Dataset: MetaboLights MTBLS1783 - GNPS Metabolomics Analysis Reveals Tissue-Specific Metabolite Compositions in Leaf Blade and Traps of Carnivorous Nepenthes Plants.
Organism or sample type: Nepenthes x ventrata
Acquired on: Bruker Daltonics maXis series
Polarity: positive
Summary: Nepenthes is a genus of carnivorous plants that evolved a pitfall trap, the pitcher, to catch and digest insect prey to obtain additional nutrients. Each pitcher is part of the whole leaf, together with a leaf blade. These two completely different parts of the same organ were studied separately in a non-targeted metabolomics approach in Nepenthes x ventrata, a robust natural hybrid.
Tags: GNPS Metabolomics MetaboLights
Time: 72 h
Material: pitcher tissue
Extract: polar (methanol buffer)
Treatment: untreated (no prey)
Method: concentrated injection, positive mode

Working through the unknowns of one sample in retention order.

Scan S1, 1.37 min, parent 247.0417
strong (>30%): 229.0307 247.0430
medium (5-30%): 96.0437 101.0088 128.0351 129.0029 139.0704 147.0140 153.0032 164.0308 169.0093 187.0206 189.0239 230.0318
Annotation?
Best ion formula, uncertain: C7H12NaO8+.

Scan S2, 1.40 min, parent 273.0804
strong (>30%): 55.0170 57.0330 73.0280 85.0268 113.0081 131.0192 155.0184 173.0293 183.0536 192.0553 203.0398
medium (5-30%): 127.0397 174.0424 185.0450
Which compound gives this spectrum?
Best ion formula, uncertain: C8H17O10+.

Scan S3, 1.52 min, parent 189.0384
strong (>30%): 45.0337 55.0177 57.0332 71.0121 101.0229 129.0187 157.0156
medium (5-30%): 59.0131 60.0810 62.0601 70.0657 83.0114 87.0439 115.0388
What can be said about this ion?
Losses from the precursor: C2H4O2 to 129.0187, C2H2O3 to 115.0388. Small ions: 115.0388 C5H7O3+, 101.0229 C4H5O3+, 87.0439 C4H7O2+, 71.0121 C3H3O2+, 59.0131 C2H3O2+, 57.0332 C3H5O+, 55.0177 C3H3O+, 45.0337 C2H5O+.

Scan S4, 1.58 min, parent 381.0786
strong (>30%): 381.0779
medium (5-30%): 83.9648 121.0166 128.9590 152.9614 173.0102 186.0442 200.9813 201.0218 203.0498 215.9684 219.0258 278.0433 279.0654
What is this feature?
Best ion formula, uncertain: C15H18NaO10+. A better scan would help confirm this.

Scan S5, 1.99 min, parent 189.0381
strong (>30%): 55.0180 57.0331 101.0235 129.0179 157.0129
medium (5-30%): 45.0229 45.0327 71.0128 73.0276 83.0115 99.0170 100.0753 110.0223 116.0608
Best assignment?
Likely formula C7H8O6 ([M+H]+, ion C7H9O6+).
Peaks:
45.0327 = C2H5O+ loss of C5H4O5
55.0180 = C3H3O+ loss of C4H6O5
57.0331 = C3H5O+ loss of C4H4O5
71.0128 = C3H3O2+ loss of C4H6O4
73.0276 = C3H5O2+ loss of C4H4O4
83.0115 = C4H3O2+ loss of C3H6O4
101.0235 = C4H5O3+ loss of C3H4O3
129.0179 = C5H5O4+ loss of C2H4O2
157.0129 = C6H5O5+ loss of CH4O
Structure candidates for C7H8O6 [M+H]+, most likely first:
5-(1-hydroxy-2-methoxyethyl)oxolane-2,3,4-trione, COCC(O)C1OC(=O)C(=O)C1=O: 0.05
COC1=C(O)C(=O)OC1C(=O)CO (in silico): 0.04
COC(=O)C1OC(=O)C(O)=C1OC (in silico): 0.04
not listed: 0.87

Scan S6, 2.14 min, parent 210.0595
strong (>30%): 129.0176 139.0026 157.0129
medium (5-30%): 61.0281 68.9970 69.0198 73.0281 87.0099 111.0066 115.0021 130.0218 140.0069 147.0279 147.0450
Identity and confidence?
[M+NH4]+ of C6H8O7, probably Citric acid, O=C(O)CC(O)(CC(=O)O)C(=O)O. Likely class: Carboxylic acids and derivatives.
Peaks:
61.0281 = C2H5O2+ loss of C4H7NO5
68.9970 = C3HO2+ loss of C3H11NO5
73.0281 = C3H5O2+ loss of C3H7NO5
111.0066 = C5H3O3+ loss of CH9NO4
115.0021 = C4H3O4+ loss of C2H9NO3
129.0176 = C5H5O4+ loss of CH7NO3
147.0279 = C5H7O5+ loss of CH5NO2
157.0129 = C6H5O5+ loss of 2 H2O + NH3
Structure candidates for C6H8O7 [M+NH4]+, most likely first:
Citric acid, O=C(O)CC(O)(CC(=O)O)C(=O)O: 0.80
not listed: 0.20

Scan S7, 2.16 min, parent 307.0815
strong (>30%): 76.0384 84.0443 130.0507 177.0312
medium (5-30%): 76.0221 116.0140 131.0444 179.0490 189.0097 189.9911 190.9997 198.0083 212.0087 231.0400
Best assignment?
Small ions: 84.0443 C4H6NO+, 76.0384 C2H6NO2+. Commonly read as 84.0443 (glutamate or glutamine fragment), though other structures fit.

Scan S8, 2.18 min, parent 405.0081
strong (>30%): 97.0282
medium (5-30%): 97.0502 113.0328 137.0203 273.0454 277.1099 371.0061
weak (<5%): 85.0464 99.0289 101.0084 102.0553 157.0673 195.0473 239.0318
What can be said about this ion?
[M+H]+ of C9H14N2O12P2, probably Uridine 5'-diphosphate, O=c1ccn(C2OC(COP(=O)(O)OP(=O)(O)O)C(O)C2O)c(=O)[nH]1. Likely class: Pyrimidine nucleotides.
Peaks:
97.0282 = C5H5O2+
102.0553 = C4H8NO2+
239.0318 = C7H12O7P+ loss of C2H3N2O5P
Structure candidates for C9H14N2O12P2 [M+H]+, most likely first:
Uridine 5'-diphosphate, O=c1ccn(C2OC(COP(=O)(O)OP(=O)(O)O)C(O)C2O)c(=O)[nH]1: 0.78
O=c1cc(P(=O)(O)O)n(C2OC(COP(=O)(O)O)C(O)C2O)c(=O)[nH]1: 0.05
not listed: 0.17
